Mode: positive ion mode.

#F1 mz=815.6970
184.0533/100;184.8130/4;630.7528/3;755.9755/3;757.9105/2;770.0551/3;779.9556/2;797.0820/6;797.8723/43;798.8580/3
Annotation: A weak lead: SM 42:1;O2, C47H95N2O6P, [M+H]+. A better scan would help confirm this. Observed at 69.5 min.

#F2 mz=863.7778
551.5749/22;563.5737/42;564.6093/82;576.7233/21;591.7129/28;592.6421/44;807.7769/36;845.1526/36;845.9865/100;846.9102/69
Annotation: Tentative composition C53H103N2O6+. This ion alone may not settle the call. Observed at 70.5 min.

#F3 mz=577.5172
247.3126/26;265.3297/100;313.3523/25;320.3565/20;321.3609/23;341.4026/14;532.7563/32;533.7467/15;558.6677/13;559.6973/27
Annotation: Composition C37H69O4+; not identified further. A better scan would help confirm this. Observed at 70.6 min.

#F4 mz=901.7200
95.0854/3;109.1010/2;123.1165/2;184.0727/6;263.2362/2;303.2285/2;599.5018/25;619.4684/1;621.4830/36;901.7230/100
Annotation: Tentative composition C57H98NaO6+. Observed at 69.4 min.
Peak assignments: 901.7230 C57H98NaO6+ (precursor) | 303.2285 C18H32NaO2+ | 263.2362 C18H31O+ | 123.1165 C9H15+ | 109.1010 C8H13+ | 95.0854 C7H11+

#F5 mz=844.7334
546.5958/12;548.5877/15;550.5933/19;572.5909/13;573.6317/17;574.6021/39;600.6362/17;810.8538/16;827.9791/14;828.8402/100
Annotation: Composition C53H98NO6+; not identified further. A better scan would help confirm this. Observed at 69.2 min.

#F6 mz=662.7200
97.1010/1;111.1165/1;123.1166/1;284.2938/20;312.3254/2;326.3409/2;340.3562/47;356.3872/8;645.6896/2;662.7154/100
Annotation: Tentative composition C45H92NO+. Observed at 70.7 min.
Peak assignments: 662.7154 C45H92NO+ (precursor) | 356.3872 C23H50NO+ | 340.3562 C22H46NO+ | 326.3409 C21H44NO+ | 284.2938 C18H38NO+
Ranked candidates for C45H91NO [M+H]+: 0.17 CCCCCCCCCCCCCCCCCCCCCCCNC(=O)CCCCCCCCCCCCCCCCCCCCC (in silico) | 0.83 not listed

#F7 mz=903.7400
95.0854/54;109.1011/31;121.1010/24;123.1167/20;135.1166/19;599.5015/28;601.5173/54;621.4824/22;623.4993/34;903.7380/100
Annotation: C57H100NaO6+; most likely C57H100O6 as [M+Na]+. No structure assigned. Likely class: Glycerolipids. Observed at 70.1 min.
Peak assignments: 903.7380 C57H100NaO6+ (precursor) | 135.1166 C10H15+ | 123.1167 C9H15+ | 121.1010 C9H13+ | 109.1011 C8H13+ | 95.0854 C7H11+

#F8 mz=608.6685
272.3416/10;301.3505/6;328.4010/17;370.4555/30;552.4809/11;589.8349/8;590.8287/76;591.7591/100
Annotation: Likely inorganic or metal-containing ion. A better scan would help confirm this. Observed at 69.5 min.

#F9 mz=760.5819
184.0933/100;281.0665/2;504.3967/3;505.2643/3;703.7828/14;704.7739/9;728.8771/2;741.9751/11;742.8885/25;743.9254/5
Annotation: Tentative composition C42H83NO8P+. A better scan would help confirm this. Observed at 69.5 min.

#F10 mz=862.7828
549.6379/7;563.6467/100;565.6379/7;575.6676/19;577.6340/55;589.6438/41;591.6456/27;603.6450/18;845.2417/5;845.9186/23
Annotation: Tentative composition C54H104NO6+. Observed at 70.7 min.
Peak assignments: 603.6450 C42H83O+ | 591.6456 C41H83O+ | 563.6467 C40H83+

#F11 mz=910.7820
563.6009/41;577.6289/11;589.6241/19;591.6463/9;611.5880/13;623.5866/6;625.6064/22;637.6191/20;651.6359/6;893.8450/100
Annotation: Tentative composition C58H104NO6+. A better scan would help confirm this. Observed at 70.1 min.

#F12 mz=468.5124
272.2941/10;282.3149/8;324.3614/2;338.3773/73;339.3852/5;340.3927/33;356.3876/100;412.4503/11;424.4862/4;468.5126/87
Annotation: C31H66NO+; most likely C31H66NO as [M]+. No structure assigned. Observed at 69.8 min.
Peak assignments: 468.5126 C31H66NO+ (precursor) | 412.4503 C27H58NO+ loss of C4H8 | 356.3876 C23H50NO+ | 340.3927 C23H50N+ | 338.3773 C23H48N+ | 282.3149 C19H40N+ | 272.2941 C17H38NO+

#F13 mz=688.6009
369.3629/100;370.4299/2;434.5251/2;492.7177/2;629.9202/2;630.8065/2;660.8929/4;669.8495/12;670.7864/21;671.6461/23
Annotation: Tentative composition C47H78NO2+. A better scan would help confirm this. Observed at 71.0 min.

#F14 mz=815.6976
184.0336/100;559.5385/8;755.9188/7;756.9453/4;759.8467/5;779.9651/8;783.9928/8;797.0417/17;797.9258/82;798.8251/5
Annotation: Tentative composition C47H96N2O6P+. Some main peaks are unassigned, so the spectrum may be mixed. Observed at 70.9 min.

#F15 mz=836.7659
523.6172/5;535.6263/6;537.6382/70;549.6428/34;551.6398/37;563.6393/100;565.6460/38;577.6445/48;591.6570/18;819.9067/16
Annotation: Composition C52H102NO6+; not identified further. A better scan would help confirm this. Observed at 70.7 min.

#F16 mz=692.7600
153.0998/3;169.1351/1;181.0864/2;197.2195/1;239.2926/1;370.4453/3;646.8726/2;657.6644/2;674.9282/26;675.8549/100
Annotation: Likely inorganic or metal-containing ion. A better scan would help confirm this. Observed at 70.9 min.

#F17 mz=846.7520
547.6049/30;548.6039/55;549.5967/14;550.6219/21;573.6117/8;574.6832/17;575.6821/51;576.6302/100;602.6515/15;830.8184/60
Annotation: Composition C53H100NO6+; not identified further. A better scan would help confirm this. Observed at 69.7 min.

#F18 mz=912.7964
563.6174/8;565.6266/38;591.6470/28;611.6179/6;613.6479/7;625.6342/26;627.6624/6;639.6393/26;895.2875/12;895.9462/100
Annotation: Tentative composition C58H106NO6+. Observed at 70.7 min.
Peak assignments: 639.6393 C45H83O+ | 591.6470 C41H83O+ | 565.6266 C39H81O+

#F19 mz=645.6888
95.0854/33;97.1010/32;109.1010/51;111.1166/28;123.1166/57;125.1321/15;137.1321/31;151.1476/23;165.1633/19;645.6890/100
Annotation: Formula candidates: C45H89O+ 0.51. If right, neutral C45H88O, [M+H]+. Assuming C45H89O+: fragment formulas: 165.1633 C12H21+, 151.1476 C11H19+, 137.1321 C10H17+, 125.1321 C9H17+, 123.1166 C9H15+, 111.1166 C8H15+, 109.1010 C8H13+, 97.1010 C7H13+, 95.0854 C7H11+. Observed at 70.4 min.

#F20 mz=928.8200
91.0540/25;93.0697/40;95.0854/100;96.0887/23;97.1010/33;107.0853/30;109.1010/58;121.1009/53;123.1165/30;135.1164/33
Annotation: Low-mass fragments fit 135.1164 C10H15+, 123.1165 C9H15+, 121.1009 C9H13+, 109.1010 C8H13+, 107.0853 C8H11+, 97.1010 C7H13+, 95.0854 C7H11+, 93.0697 C7H9+, 91.0540 C7H7+. Observed at 70.8 min.

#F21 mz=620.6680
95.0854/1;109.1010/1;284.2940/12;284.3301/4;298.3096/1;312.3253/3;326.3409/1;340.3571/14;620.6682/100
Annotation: Tentative composition C42H86NO+. Observed at 69.4 min.
Peak assignments: 620.6682 C42H86NO+ (precursor) | 340.3571 C22H46NO+ | 312.3253 C20H42NO+ | 298.3096 C19H40NO+ | 284.3301 C19H42N+ | 284.2940 C18H38NO+ | 95.0854 C7H11+
Ranked candidates for C42H85NO [M+H]+: 0.30 N-icosyldocosanamide, CCCCCCCCCCCCCCCCCCCCCC(=O)NCCCCCCCCCCCCCCCCCCCC | 0.12 N-docosylicosanamide, CCCCCCCCCCCCCCCCCCCCCCNC(=O)CCCCCCCCCCCCCCCCCCC | 0.06 N-tetracosyloctadecanamide, CCCCCCCCCCCCCCCCCCCCCCCCNC(=O)CCCCCCCCCCCCCCCCC | 0.52 not listed

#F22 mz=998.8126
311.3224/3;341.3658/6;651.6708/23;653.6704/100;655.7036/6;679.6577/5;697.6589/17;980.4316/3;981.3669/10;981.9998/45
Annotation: Tentative composition C65H108NO6+. Observed at 70.2 min.
Peak assignments: 697.6589 C51H85+ | 679.6577 C44H87O4+

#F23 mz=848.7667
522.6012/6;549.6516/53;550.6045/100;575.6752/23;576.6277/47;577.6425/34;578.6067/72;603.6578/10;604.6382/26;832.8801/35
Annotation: Tentative composition C53H102NO6+. Observed at 70.3 min.

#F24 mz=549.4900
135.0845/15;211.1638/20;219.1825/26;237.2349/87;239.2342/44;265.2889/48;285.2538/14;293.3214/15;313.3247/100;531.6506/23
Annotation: Composition C35H65O4+; not identified further. A better scan would help confirm this. Observed at 70.5 min.

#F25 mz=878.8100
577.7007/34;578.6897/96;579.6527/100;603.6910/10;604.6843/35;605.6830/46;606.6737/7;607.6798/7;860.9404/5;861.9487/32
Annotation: Composition C55H108NO6+; not identified further. A better scan would help confirm this. Observed at 71.1 min.

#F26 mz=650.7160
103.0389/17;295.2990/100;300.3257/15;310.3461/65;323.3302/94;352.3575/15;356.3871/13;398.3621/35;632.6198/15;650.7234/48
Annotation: Low-mass fragments fit 103.0389 C4H7O3+. Formula candidates: C44H92NO+ 0.14. Observed at 69.9 min.

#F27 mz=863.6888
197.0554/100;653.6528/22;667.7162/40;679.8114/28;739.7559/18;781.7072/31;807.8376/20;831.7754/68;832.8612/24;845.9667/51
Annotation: Tentative composition C52H96O7P+. This ion alone may not settle the call. Observed at 69.3 min.

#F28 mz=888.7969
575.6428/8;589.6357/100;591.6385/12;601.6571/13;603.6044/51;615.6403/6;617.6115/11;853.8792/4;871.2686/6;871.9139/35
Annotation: Tentative composition C56H106NO6+. Observed at 70.8 min.

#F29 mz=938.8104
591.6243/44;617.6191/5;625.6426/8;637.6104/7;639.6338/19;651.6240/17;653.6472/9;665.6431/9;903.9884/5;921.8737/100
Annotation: Tentative composition C60H108NO6+. A better scan would help confirm this. Some main peaks are unassigned, so the spectrum may be mixed. Observed at 70.8 min.

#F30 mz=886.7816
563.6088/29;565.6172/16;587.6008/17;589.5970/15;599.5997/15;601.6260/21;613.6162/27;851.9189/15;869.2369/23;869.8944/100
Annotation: Tentative composition C56H104NO6+. Observed at 70.5 min.

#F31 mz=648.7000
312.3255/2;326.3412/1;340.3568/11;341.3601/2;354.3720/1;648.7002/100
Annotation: [M+H]+ of C44H89NO; a weak lead is N-docosyldocosanamide, CCCCCCCCCCCCCCCCCCCCCCNC(=O)CCCCCCCCCCCCCCCCCCCCC or something close to it. Observed at 70.3 min.
Peak assignments: 648.7002 C44H90NO+ (precursor) | 354.3720 C23H48NO+ | 340.3568 C22H46NO+ | 326.3412 C21H44NO+ | 312.3255 C20H42NO+
Ranked candidates for C44H89NO [M+H]+: 0.51 N-docosyldocosanamide, CCCCCCCCCCCCCCCCCCCCCCNC(=O)CCCCCCCCCCCCCCCCCCCCC | 0.49 not listed

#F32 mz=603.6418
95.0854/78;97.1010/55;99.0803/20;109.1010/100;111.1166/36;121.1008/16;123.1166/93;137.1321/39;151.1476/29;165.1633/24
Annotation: Tentative composition C42H83O+. Observed at 69.4 min.
Peak assignments: 165.1633 C12H21+ | 151.1476 C11H19+ | 137.1321 C10H17+ | 123.1166 C9H15+ | 121.1008 C9H13+ | 111.1166 C8H15+ | 109.1010 C8H13+ | 99.0803 C6H11O+ | 97.1010 C7H13+ | 95.0854 C7H11+

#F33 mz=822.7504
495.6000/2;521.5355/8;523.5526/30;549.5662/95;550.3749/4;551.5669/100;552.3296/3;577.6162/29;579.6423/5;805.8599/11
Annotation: Tentative composition C51H100NO6+. A better scan would help confirm this. Observed at 70.6 min.

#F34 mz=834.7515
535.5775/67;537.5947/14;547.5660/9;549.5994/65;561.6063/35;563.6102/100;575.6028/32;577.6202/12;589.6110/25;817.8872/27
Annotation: Composition C52H100NO6+; not identified further. Likely class: Glycerolipids. A better scan would help confirm this. Observed at 70.0 min.
Peak assignments: 563.6102 C39H79O+ | 549.5994 C38H77O+ | 537.5947 C37H77O+ | 535.5775 C37H75O+

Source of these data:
Species: Homo sapiens
Acquired on: LTQ Orbitrap Velos
This injection: treatment: icMERS-CoV infection; method: lipidomics LC-MS/MS, HSST3 column, positive mode; time: 24 h; material: primary lung fibroblasts
Data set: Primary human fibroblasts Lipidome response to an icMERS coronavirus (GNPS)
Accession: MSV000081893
